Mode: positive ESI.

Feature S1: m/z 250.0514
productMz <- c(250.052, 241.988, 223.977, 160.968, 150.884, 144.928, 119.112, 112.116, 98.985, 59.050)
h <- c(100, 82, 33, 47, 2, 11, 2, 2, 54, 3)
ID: Reads as inorganic or metal-containing ion. Estimated probability 0.80. Eluted at 18.1 min.

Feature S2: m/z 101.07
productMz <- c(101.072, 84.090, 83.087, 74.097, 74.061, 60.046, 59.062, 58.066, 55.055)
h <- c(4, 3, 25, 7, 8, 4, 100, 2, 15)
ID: Small ions: 74.061 C3H8NO+. No confident formula. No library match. Eluted at 18.1 min.

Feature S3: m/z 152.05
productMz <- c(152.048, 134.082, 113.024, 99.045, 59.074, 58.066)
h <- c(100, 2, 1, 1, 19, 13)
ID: No confident formula. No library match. Eluted at 18.2 min.

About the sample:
Species: Solirubrobacter_sp
MS platform: Q Exactive
Preparation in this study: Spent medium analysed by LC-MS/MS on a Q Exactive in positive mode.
Strain: URHD0082
Method: Q Exactive, positive mode, LC-MS/MS
Treatment: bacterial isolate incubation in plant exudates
Material: spent medium
Data set: Avena isolates exudates uptake
Repository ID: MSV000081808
